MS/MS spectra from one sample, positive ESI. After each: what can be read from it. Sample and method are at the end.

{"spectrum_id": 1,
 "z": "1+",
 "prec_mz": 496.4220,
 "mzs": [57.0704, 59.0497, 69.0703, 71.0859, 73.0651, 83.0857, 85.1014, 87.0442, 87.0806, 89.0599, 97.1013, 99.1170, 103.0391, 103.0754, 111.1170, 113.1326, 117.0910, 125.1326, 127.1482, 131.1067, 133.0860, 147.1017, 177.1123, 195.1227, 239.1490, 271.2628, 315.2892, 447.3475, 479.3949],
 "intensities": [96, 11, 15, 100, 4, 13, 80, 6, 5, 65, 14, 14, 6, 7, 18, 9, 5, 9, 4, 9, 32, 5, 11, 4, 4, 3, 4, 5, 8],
 "label": ["C4H9+", "C3H7O+", "C5H9+", "C5H11+", "C4H9O+", "C6H11+", "C6H13+", "C4H7O2+", "C5H11O+", "", "C7H13+", "C7H15+", "C4H7O3+", "C5H11O2+", "C8H15+", "C8H17+", "C6H13O2+", "C9H17+", "C9H19+", "C7H15O2+", "", "C7H15O3+", "", "C8H19O5+", "C10H23O6+", "", "", "", "C26H55O7+ (loss of NH3)"]}
Interpretation: Ion C26H58NO7+, likely [M+NH4]+ of C26H54O7; structure open. Class: Organooxygen compounds. (p = 0.78). Eluted at 334 s.
Ranked candidates for C26H54O7 [M+NH4]+: 3,6,9,12,15,18-Hexaoxadotriacontan-1-ol, CCCCCCCCCCCCCCOCCOCCOCCOCCOCCOCCO 0.06; CCCCCCCCCCCCCOCCOCCOCCOCCOCCOCCOC 0.04; something else 0.90

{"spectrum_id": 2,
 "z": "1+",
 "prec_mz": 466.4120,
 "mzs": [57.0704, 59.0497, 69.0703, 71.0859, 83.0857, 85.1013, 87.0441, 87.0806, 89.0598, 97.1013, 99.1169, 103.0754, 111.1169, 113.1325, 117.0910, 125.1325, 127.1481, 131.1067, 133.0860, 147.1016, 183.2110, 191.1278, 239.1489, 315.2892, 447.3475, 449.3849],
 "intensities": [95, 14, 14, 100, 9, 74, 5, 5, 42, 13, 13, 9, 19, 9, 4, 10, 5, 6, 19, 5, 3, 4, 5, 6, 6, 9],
 "label": ["C4H9+", "C3H7O+", "C5H9+", "C5H11+", "C6H11+", "C6H13+", "C4H7O2+", "C5H11O+", "", "C7H13+", "C7H15+", "C5H11O2+", "C8H15+", "C8H17+", "", "C9H17+", "C9H19+", "C7H15O2+", "", "C7H15O3+", "", "C9H19O4+", "C10H23O6+", "", "", "C25H53O6+ (loss of NH3)"]}
Interpretation: Ion C25H56NO6+, likely [M+NH4]+ of C25H52O6; structure open. A better scan would help confirm this. (p = 0.81). Eluted at 341 s.
Ranked candidates for C25H52O6 [M+NH4]+: CCCCCCCCCCCCCCCOCCOCCOCCOCCOCCO 0.10; CCCCCCCCCCCCCOCC(C)OCC(C)OCCOCCOCCO 0.04; something else 0.86

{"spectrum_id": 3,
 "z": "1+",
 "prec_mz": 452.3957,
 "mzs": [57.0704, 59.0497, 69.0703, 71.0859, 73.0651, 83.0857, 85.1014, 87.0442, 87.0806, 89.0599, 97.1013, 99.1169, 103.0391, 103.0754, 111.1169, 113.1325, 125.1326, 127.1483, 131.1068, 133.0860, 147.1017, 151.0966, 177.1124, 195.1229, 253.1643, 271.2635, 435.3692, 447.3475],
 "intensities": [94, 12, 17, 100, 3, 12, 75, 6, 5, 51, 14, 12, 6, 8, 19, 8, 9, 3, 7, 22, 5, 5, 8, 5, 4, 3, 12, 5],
 "label": ["C4H9+", "C3H7O+", "C5H9+", "C5H11+", "", "C6H11+", "C6H13+", "C4H7O2+", "C5H11O+", "", "C7H13+", "C7H15+", "C4H7O3+", "C5H11O2+", "C8H15+", "C8H17+", "C9H17+", "", "C7H15O2+", "", "C7H15O3+", "C6H15O4+", "", "C8H19O5+", "C11H25O6+", "", "C24H51O6+ (loss of NH3)", ""]}
Interpretation: [M+NH4]+ of C24H50O6; a weak lead is CCCCCCCCCCCCCCOCCOCCOCCOCCOCCO or something close to it. (p = 0.51). Eluted at 335 s.
Ranked candidates for C24H50O6 [M+NH4]+: CCCCCCCCCCCCCCOCCOCCOCCOCCOCCO 0.35; something else 0.65

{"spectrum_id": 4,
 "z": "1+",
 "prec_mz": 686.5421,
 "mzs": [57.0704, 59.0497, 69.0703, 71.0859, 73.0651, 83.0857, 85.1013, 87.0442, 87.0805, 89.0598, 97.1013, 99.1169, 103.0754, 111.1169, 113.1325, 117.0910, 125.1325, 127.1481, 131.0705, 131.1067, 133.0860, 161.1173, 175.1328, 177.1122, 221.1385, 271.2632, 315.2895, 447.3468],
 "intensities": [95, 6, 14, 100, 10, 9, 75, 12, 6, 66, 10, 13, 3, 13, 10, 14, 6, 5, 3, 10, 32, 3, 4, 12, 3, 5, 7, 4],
 "label": ["C4H9+", "C3H7O+", "C5H9+", "C5H11+", "C4H9O+", "C6H11+", "C6H13+", "C4H7O2+", "C5H11O+", "C4H9O2+", "C7H13+", "C7H15+", "", "C8H15+", "C8H17+", "C6H13O2+", "C9H17+", "C9H19+", "", "C7H15O2+", "C6H13O3+", "", "", "C8H17O4+", "", "C17H35O2+", "C19H39O3+", ""]}
Interpretation: [M+NH4]+ of C35H72O11; a weak lead is CCCCCCCCCCCCCCCOCCOCCOCCOCCOCCOCCOCCOCCOCCOCCO or something close to it. (p = 0.52). Eluted at 335 s.
Ranked candidates for C35H72O11 [M+NH4]+: CCCCCCCCCCCCCCCOCCOCCOCCOCCOCCOCCOCCOCCOCCOCCO 0.40; something else 0.60

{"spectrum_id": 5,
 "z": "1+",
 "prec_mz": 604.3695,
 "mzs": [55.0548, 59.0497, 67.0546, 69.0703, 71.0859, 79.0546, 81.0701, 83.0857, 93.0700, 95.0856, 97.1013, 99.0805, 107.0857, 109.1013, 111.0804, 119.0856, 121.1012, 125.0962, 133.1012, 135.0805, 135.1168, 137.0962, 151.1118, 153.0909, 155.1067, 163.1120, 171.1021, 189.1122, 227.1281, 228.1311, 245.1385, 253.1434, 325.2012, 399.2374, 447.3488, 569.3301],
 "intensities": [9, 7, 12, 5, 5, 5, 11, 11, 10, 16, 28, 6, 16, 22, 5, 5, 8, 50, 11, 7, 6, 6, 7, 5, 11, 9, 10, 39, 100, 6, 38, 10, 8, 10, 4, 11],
 "label": ["C4H7+", "C3H7O+", "C5H7+", "C5H9+", "C5H11+", "C6H7+", "C6H9+", "C6H11+", "C7H9+", "C7H11+", "C7H13+", "C6H11O+", "C8H11+", "C8H13+", "C7H11O+", "C9H11+", "", "", "C10H13+", "", "C10H15+", "C9H13O+", "C10H15O+", "C9H13O2+", "C9H15O2+", "C11H15O+", "C9H15O3+", "C9H17O4+", "C12H19O4+", "", "C12H21O5+", "C14H21O4+", "C18H29O5+", "C21H35O7+", "C28H47O4+", "C30H49O10+ (loss of H2O + NH3)"]}
Interpretation: Best ion formula, uncertain: C30H54NO11+. Eluted at 309 s.

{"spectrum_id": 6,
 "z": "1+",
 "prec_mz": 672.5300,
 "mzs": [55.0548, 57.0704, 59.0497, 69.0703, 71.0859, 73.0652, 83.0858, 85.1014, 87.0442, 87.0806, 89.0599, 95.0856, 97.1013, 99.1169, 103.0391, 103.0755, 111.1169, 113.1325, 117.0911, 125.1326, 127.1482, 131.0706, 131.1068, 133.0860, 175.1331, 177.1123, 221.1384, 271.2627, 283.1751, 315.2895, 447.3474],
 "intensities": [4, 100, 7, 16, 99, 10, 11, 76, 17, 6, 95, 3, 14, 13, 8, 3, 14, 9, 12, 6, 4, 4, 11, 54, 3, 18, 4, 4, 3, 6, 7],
 "label": ["C4H7+", "C4H9+", "C3H7O+", "C5H9+", "C5H11+", "C4H9O+", "C6H11+", "C6H13+", "C4H7O2+", "C5H11O+", "C4H9O2+", "", "C7H13+", "C7H15+", "C4H7O3+", "", "C8H15+", "C8H17+", "C6H13O2+", "C9H17+", "C9H19+", "C6H11O3+", "C7H15O2+", "C6H13O3+", "", "C8H17O4+", "", "", "", "C19H39O3+", ""]}
Interpretation: [M+NH4]+ of C34H70O11; a weak lead is CCCCCCCCCCCCCCOCCOCCOCCOCCOCCOCCOCCOCCOCCOCCO or something close to it. (p = 0.57). Eluted at 330 s.
Ranked candidates for C34H70O11 [M+NH4]+: CCCCCCCCCCCCCCOCCOCCOCCOCCOCCOCCOCCOCCOCCOCCO 0.57; something else 0.43

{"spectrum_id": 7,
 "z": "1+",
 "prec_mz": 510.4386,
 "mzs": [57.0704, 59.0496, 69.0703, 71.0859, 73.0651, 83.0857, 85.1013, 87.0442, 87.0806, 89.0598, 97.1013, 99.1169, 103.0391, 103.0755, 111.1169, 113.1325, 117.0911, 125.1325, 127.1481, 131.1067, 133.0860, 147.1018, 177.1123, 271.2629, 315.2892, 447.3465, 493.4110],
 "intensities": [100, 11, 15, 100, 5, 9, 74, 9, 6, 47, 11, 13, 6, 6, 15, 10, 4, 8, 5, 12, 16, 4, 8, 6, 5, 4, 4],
 "label": ["C4H9+", "C3H7O+", "C5H9+", "C5H11+", "C4H9O+", "C6H11+", "C6H13+", "C4H7O2+", "C5H11O+", "", "C7H13+", "C7H15+", "C4H7O3+", "C5H11O2+", "C8H15+", "C8H17+", "", "C9H17+", "C9H19+", "C7H15O2+", "", "", "", "C17H35O2+", "", "", "C27H57O7+ (loss of NH3)"]}
Interpretation: [M+NH4]+ of C27H56O7; a weak lead is CCCCCCCCCCCCCCCOCCOCCOCCOCCOCCOCCO or something close to it. (p = 0.52). Eluted at 339 s.
Ranked candidates for C27H56O7 [M+NH4]+: CCCCCCCCCCCCCCCOCCOCCOCCOCCOCCOCCO 0.36; CCCCCCCCCCCCOCCOCCOCCOCCOCCOCCOC(C)C 0.05; something else 0.59

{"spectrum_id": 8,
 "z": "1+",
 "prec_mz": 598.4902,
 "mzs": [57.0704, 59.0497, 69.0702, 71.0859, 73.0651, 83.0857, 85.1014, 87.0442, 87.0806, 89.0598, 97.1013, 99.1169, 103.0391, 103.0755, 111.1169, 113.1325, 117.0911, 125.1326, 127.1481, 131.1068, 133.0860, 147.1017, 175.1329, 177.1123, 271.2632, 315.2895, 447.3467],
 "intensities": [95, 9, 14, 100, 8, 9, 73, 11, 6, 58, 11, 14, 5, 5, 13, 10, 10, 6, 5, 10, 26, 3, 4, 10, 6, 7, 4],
 "label": ["C4H9+", "C3H7O+", "C5H9+", "C5H11+", "C4H9O+", "C6H11+", "C6H13+", "C4H7O2+", "C5H11O+", "", "C7H13+", "C7H15+", "C4H7O3+", "C5H11O2+", "C8H15+", "C8H17+", "C6H13O2+", "C9H17+", "C9H19+", "C7H15O2+", "", "", "", "", "C17H35O2+", "C19H39O3+", ""]}
Interpretation: [M+NH4]+ of C31H64O9; a weak lead is CCCCCCCCCCCCCCCOCCOCCOCCOCCOCCOCCOCCOCCO or something close to it. Class: Organooxygen compounds. (p = 0.62). Eluted at 337 s.
Ranked candidates for C31H64O9 [M+NH4]+: CCCCCCCCCCCCCCCOCCOCCOCCOCCOCCOCCOCCOCCO 0.62; something else 0.38

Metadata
Organism or sample type: Homo sapiens
MS platform: Q Exactive
Preparation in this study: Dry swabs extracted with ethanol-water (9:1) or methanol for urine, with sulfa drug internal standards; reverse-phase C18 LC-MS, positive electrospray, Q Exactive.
Clinical group: healthy
Method: C18 positive ESI, Q Exactive
Extract: ethanol-water (9:1)
Material: arm skin
Data set: Amerindians UrbanizationGradient
